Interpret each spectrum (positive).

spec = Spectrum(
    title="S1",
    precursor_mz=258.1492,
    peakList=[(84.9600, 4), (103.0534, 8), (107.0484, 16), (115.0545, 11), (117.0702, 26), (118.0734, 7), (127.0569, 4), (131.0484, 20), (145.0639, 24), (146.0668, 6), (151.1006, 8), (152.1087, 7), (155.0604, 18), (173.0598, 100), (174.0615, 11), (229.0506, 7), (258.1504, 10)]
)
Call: Candidate ion formulas, none certain: C16H20NO2+ (score 0.54, explains 28%). The first would be C16H19NO2 as [M+H]+. Under C16H20NO2+: fragment formulas: 173.0598 C11H9O2+, 145.0639 C10H9O+, 131.0484 C9H7O+, 117.0702 C9H9+, 115.0545 C9H7+, 107.0484 C7H7O+, 103.0534 C8H7+. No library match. Retention time: 282 s.

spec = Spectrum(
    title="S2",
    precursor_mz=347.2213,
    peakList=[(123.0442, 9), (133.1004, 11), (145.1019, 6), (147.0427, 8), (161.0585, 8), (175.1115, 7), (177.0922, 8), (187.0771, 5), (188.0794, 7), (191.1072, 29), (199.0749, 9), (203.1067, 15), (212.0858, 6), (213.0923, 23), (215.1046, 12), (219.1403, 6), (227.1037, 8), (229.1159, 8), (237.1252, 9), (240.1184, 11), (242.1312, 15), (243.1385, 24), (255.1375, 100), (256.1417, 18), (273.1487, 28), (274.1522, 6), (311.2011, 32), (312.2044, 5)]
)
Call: Tentative composition C21H31O4+. Retention time: 297 s.

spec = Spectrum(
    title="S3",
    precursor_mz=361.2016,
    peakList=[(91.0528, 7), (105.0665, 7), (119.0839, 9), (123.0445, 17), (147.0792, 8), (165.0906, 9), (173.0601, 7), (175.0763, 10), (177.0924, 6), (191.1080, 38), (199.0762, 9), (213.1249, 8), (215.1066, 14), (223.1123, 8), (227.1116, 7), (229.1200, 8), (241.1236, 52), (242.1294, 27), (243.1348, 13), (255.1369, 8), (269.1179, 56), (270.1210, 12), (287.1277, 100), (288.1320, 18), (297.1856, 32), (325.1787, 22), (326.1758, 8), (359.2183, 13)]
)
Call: Precursor loses CH2O2 + H2O to 297.1856. Low-mass fragments fit 123.0445 C7H7O2+. Formula: undetermined. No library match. Retention time: 305 s.

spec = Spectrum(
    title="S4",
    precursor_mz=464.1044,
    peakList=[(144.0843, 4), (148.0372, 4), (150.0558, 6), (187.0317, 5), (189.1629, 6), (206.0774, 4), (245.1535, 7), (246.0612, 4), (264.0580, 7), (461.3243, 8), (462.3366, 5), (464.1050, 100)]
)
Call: Composition C19H18F3N3NaO6+; not identified further. This ion alone may not settle the call. Retention time: 307 s.

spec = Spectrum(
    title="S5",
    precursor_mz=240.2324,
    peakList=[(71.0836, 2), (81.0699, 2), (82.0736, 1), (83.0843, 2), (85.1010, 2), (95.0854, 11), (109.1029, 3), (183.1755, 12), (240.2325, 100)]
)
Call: Composition C15H30NO+; not identified further. Possibly formed in the source. Retention time: 310 s.

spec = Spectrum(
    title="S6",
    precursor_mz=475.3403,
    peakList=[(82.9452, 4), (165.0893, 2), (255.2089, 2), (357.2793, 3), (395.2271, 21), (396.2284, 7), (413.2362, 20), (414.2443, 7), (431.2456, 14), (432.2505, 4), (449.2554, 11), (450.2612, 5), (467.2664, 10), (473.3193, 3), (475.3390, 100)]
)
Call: Composition C27H48NaO5+; not identified further. This ion alone may not settle the call. Retention time: 319 s.

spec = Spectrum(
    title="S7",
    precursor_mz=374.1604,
    peakList=[(222.0550, 11), (240.0661, 21, "C14H10NO3+"), (241.0729, 5), (250.0495, 10), (268.0602, 100), (269.0648, 18), (285.0625, 4), (296.0922, 73, "C17H14NO4+ loss of C3H10O2"), (297.0949, 14), (300.0868, 19, "C16H14NO5+ loss of C4H10O"), (303.0739, 9), (318.0977, 70, "C16H16NO6+ loss of C4H8"), (319.1005, 12), (328.1177, 7, "C18H18NO5+ loss of C2H6O"), (331.1054, 7), (346.1288, 75, "C18H20NO6+ loss of C2H4"), (347.1324, 14), (374.1596, 61, "C20H24NO6+ (precursor)")]
)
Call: Tentative composition C20H24NO6+. Retention time: 320 s.

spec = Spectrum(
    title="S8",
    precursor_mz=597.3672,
    peakList=[(89.0612, 5), (102.0682, 8), (124.0834, 4), (133.0843, 7), (142.9407, 5), (180.1023, 20, "C10H14NO2+"), (181.1038, 5), (305.1867, 4, "C17H25N2O3+"), (310.1417, 100), (311.1454, 13), (345.1750, 6), (470.2623, 8), (555.2677, 5), (573.2760, 6), (595.3499, 5)]
)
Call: [M+H]+ of C33H48N4O6; best candidate, uncertain: Stercobilinogen, CCC1C(=O)NC(Cc2[nH]c(Cc3[nH]c(CC4NC(=O)C(C)C4CC)c(C)c3CCC(=O)O)c(CCC(=O)O)c2C)C1C. Likely class: Tetrapyrroles and derivatives. A better scan would help confirm this. Retention time: 322 s.
Candidates for C33H48N4O6 [M+H]+, with the chance of each: Stercobilinogen, CCC1C(=O)NC(Cc2[nH]c(Cc3[nH]c(CC4NC(=O)C(C)C4CC)c(C)c3CCC(=O)O)c(CCC(=O)O)c2C)C1C, p=63%; none of these, p=37%

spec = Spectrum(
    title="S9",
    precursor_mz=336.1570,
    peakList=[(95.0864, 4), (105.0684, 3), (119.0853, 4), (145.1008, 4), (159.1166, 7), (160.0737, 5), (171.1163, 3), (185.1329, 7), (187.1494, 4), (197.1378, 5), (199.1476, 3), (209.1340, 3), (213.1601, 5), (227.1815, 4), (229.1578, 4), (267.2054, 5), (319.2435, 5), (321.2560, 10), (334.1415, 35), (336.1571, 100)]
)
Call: Tentative composition C19H23NNaO3+. Retention time: 356 s.

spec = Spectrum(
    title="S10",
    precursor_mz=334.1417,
    peakList=[(105.0696, 5, "C8H9+"), (123.0455, 5), (123.1169, 4, "C9H15+"), (137.0602, 9, "C8H9O2+"), (145.0655, 4, "C10H9O+"), (145.1016, 6, "C11H13+"), (149.0604, 20, "C9H9O2+"), (163.0758, 4, "C10H11O2+"), (173.0957, 12, "C12H13O+"), (191.1062, 100, "C12H15O2+"), (192.1092, 16), (209.1183, 6), (211.1001, 6), (229.1102, 5), (247.1208, 8), (259.1674, 4), (265.1339, 5), (334.1407, 72, "C19H21NNaO3+ (precursor)")]
)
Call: [M+Na]+ of C19H21NO3; best candidate, uncertain: Piperettine, O=C(C=CC=CC=Cc1ccc2c(c1)OCO2)N1CCCCC1. Likely class: Benzodioxoles. This ion alone may not settle the call. Retention time: 360 s.

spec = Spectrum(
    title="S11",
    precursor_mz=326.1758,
    peakList=[(95.0479, 5), (98.0598, 53, "C5H8NO+ from *C(=O)N1CCCC1"), (103.0541, 27, "C8H7+"), (104.0576, 5), (131.0493, 100, "C9H7O+"), (135.0447, 7, "C8H7O2+"), (136.0771, 6), (150.0920, 38, "C9H12NO+ from *C=CC=CC(=O)N1CCCC1"), (161.0598, 20, "C10H9O2+ from *CC=Cc1ccc2c(c1)OCO2"), (164.1064, 4, "C10H14NO+ from *CC=CC=CC(=O)N1CCCC1"), (165.1146, 41, "C10H15NO+•"), (326.1757, 15, "C20H24NO3+ (precursor)")]
)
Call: [M+H]+ of C20H23NO3, probably O=C(C=CC=CCCC=Cc1ccc2c(c1)OCO2)N1CCCC1. Retention time: 365 s.
Candidates for C20H23NO3 [M+H]+, with the chance of each: O=C(C=CC=CCCC=Cc1ccc2c(c1)OCO2)N1CCCC1, p=70%; none of these, p=30%

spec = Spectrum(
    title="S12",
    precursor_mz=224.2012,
    peakList=[(67.0541, 12, "C5H7+"), (69.0674, 8), (79.0536, 19, "C6H7+"), (81.0332, 53, "C5H5O+"), (81.0701, 40, "C6H9+"), (83.0855, 7, "C6H11+"), (84.0449, 10, "C4H6NO+"), (84.0805, 5, "C5H10N+"), (86.0619, 5), (91.0558, 9), (95.0487, 27, "C6H7O+"), (98.0606, 32, "C5H8NO+"), (100.1109, 9), (105.0697, 11, "C8H9+"), (107.0860, 6, "C8H11+"), (109.0649, 11, "C7H9O+"), (109.1006, 19, "C8H13+"), (112.0756, 7, "C6H10NO+"), (123.1160, 25, "C9H15+"), (126.0926, 12), (126.1262, 4), (133.1010, 5), (150.1273, 7, "C10H16N+ loss of C4H10O"), (151.1103, 19), (152.1073, 8, "C9H14NO+ loss of C5H12"), (154.1235, 6, "C9H16NO+ loss of C5H10"), (168.1378, 61, "C10H18NO+ loss of C4H8"), (224.2008, 100, "C14H26NO+ (precursor)")]
)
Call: Likely the lipid FA 10:2 amide of isobutylamine (C14H25NO, [M+H]+). Retention time: 373 s.

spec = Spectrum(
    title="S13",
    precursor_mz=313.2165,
    peakList=[(91.0526, 9), (95.0849, 32, "C7H11+"), (121.0651, 10, "C8H9O+"), (133.1023, 14), (149.0607, 13), (160.0532, 13), (161.0588, 11, "C10H9O2+"), (163.0740, 24), (175.0749, 11, "C11H11O2+"), (177.1310, 11), (193.1227, 75, "C12H17O2+"), (201.0903, 22, "C13H13O2+"), (205.1248, 9), (205.1595, 9, "C14H21O+"), (207.1378, 15, "C13H19O2+"), (217.1212, 100), (218.1241, 17), (219.1370, 19, "C14H19O2+ loss of C7H10"), (231.1372, 70, "C15H19O2+ loss of C6H10"), (233.1538, 22, "C15H21O2+ loss of C6H8"), (243.1403, 14), (245.1537, 14, "C16H21O2+ loss of C5H8"), (257.1538, 67, "C17H21O2+ loss of C4H8"), (258.1566, 11), (271.1654, 10), (273.1830, 9), (296.1749, 10), (313.2152, 28, "C21H29O2+ (precursor)")]
)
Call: Composition C21H29O2+; not identified further. Retention time: 388 s.
Candidates for C21H30O3 [M+H-H2O]+, with the chance of each: 11-Hydroxy-THC, CCCCCc1cc(O)c2c(c1)OC(C)(C)C1CCC(CO)=CC21, p=31%; 7-Hydroxycannabidiol, C=C(C)C1CCC(CO)=CC1c1c(O)cc(CCCCC)cc1O, p=14%; Cannabielsoin, C=C(C)C1CCC(C)(O)C2Oc3cc(CCCCC)cc(O)c3C12, p=12%; 6beta-hydroxycannabidiol, C=C(C)C1CC(O)C(C)=CC1c1c(O)cc(CCCCC)cc1O, p=9%; CCCCCc1cc(O)c2c(c1)OC(C)(CC(O)C=C(C)C)C=C2, p=6%; none of these, p=28%

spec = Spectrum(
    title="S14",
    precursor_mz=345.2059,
    peakList=[(119.0849, 28, "C9H11+"), (123.0443, 27, "C7H7O2+"), (147.0801, 14, "C10H11O+"), (161.0606, 10, "C10H9O2+"), (161.0964, 10, "C11H13O+"), (165.0917, 11, "C10H13O2+"), (187.0747, 26, "C12H11O2+"), (193.1229, 87, "C12H17O2+"), (194.1267, 13), (201.0538, 10, "C12H9O3+"), (207.1380, 23, "C13H19O2+"), (217.1231, 24, "C14H17O2+"), (229.1224, 29, "C15H17O2+"), (231.1394, 21), (233.1539, 11, "C15H21O2+"), (235.1688, 8, "C15H23O2+"), (243.1402, 10), (257.1188, 11), (257.1535, 21, "C17H21O2+ loss of C4H8O2"), (271.1338, 11, "C17H19O3+ loss of C4H10O"), (271.2058, 9, "C19H27O+ loss of C2H2O3"), (281.1911, 13), (285.1506, 9), (299.2014, 100, "C20H27O2+ loss of CH2O2"), (300.2038, 19), (327.1971, 70), (328.1975, 11), (345.2068, 18, "C21H29O4+ (precursor)")]
)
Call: [M+H]+ of C21H28O4; best candidate, uncertain: 11-Nor-9-carboxy-.DELTA.9-THC, CCCCCc1cc(O)c2c(c1)OC(C)(C)C1CCC(C(=O)O)=CC21. Retention time: 391 s.
Candidates for C21H28O4 [M+H]+, with the chance of each: 11-Nor-9-carboxy-.DELTA.9-THC, CCCCCc1cc(O)c2c(c1)OC(C)(C)C1CCC(C(=O)O)=CC21, p=63%; C=C(C)C1CCC(C(=O)O)=CC1c1c(O)cc(CCCCC)cc1O, p=14%; none of these, p=23%

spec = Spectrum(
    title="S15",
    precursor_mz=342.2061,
    peakList=[(93.0702, 7, "C7H9+"), (103.0554, 15), (119.0852, 21, "C9H11+"), (123.0436, 22, "C7H7O2+"), (131.0490, 44, "C9H7O+"), (135.0432, 17, "C8H7O2+"), (137.0623, 7), (147.0802, 9, "C10H11O+"), (161.0578, 16), (161.0946, 23), (187.0766, 34), (193.1220, 100, "C12H17O2+"), (207.1370, 13, "C13H19O2+"), (215.1456, 8), (217.1204, 22), (228.1153, 7), (229.1222, 29, "C15H17O2+"), (231.1372, 20, "C15H19O2+"), (233.1535, 10, "C15H21O2+"), (243.1409, 14), (257.1553, 15), (271.1305, 10), (281.1934, 17), (285.1482, 13, "C18H21O3+ loss of C3H7N"), (299.2008, 100, "C20H27O2+ loss of HNCO"), (300.2010, 9), (327.1950, 55), (328.2017, 7)]
)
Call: Composition C21H28NO3+; not identified further. A better scan would help confirm this. Retention time: 392 s.

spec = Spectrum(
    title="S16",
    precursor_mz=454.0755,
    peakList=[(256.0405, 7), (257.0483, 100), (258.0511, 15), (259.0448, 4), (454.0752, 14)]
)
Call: Composition C21H19F3NO3S2+; not identified further. Retention time: 407 s.

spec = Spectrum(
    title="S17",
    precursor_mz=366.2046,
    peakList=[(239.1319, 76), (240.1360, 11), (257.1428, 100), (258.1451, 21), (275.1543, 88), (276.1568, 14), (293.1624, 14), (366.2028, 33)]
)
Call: Composition C21H29NNaO3+; not identified further. This ion alone may not settle the call. Retention time: 408 s.

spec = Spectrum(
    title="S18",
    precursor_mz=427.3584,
    peakList=[(137.0982, 9), (165.0908, 100, "C10H13O2+"), (166.0963, 14), (205.1222, 8, "C13H17O2+"), (206.1256, 5), (337.2038, 12), (338.2130, 8), (355.2166, 9), (356.2191, 8), (371.1843, 5), (373.2249, 8)]
)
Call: Tentative composition C29H47O2+. Retention time: 432 s.
Candidates for C29H46O2 [M+H]+, with the chance of each: CC(C)=CCCC(C)=CCCC(C)CCCC1(C)CCc2c(C)c(O)c(C)c(C)c2O1, p=44%; CC(C)=CCCC(C)=CCCC(C)=CCCC(C)CCc1c(C)c(O)c(C)c(C)c1O, p=4%; none of these, p=52%

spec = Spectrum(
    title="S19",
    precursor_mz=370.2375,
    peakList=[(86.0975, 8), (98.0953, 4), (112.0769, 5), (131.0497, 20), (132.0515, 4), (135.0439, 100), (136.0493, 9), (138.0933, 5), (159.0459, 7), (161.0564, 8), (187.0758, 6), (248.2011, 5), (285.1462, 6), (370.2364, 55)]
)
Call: Candidate ion formulas, none certain: C23H32NO3+ (score 0.73, explains 42%). The first would be C23H31NO3 as [M+H]+. Under C23H32NO3+: fragment formulas: 248.2011 C16H26NO+, 187.0758 C12H11O2+, 135.0439 C8H7O2+, 131.0497 C9H7O+. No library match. Retention time: 435 s.

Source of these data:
Organism or sample type: Homo sapiens
MS platform: maXis
Preparation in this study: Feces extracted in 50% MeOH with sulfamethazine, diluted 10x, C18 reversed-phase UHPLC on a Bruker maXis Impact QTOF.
Sample metadata: extract: 50% methanol; treatment: no buffer; method: C18 RP-UHPLC, Bruker maXis Impact; clinical group: HIV infection with opioid and methamphetamine addiction; material: feces
Data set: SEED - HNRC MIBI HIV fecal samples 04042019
